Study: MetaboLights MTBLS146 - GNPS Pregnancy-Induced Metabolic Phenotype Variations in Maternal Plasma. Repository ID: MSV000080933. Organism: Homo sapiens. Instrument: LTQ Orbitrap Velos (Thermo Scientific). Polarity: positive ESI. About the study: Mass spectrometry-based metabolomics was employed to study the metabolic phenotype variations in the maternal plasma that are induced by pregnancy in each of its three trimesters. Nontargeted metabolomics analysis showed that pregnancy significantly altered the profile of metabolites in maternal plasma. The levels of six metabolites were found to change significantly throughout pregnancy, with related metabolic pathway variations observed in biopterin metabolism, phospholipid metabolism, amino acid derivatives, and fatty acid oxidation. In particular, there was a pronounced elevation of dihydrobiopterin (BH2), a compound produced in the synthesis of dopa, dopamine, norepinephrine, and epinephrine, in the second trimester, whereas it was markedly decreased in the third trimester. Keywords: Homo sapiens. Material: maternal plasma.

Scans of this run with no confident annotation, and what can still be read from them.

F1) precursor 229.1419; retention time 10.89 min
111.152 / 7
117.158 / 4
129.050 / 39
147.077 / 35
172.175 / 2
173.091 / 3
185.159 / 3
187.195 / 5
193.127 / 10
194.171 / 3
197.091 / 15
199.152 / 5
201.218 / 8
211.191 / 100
Tentative composition C12H21O4+. This scan alone may not settle the call. Much of the strong signal is not assigned to this ion.

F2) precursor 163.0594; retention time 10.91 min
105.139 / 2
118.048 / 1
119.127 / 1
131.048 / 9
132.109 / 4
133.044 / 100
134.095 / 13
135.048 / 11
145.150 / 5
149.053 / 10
Tentative composition C6H11O5+. This scan alone may not settle the call. Much of the strong signal is not assigned to this ion.

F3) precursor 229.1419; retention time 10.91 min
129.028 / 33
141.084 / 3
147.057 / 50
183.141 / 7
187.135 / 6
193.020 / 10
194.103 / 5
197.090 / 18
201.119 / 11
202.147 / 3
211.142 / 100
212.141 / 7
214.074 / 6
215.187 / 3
Tentative composition C12H21O4+. This scan alone may not settle the call. Much of the strong signal is not assigned to this ion.

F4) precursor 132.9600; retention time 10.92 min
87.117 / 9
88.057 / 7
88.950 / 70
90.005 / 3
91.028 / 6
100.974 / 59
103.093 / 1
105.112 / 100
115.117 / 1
Reads as inorganic or metal-containing ion. This scan alone may not settle the call.

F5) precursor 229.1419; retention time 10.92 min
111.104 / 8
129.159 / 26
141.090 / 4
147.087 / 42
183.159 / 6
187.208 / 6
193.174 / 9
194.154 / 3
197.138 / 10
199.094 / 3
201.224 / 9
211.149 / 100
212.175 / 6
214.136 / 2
Tentative composition C12H21O4+. This scan alone may not settle the call. Much of the strong signal is not assigned to this ion.

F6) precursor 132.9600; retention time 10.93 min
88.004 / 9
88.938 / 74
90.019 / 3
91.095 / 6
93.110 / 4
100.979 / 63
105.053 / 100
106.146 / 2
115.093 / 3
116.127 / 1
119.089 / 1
Reads as inorganic or metal-containing ion. This scan alone may not settle the call.

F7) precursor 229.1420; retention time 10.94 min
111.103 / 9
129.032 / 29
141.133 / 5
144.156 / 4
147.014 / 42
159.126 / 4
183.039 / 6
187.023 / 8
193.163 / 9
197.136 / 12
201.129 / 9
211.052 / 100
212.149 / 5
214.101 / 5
Tentative composition C12H21O4+. This scan alone may not settle the call. Much of the strong signal is not assigned to this ion.

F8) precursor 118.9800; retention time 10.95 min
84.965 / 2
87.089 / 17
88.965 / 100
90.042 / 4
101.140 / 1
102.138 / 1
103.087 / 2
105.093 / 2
Reads as inorganic or metal-containing ion. This scan alone may not settle the call.
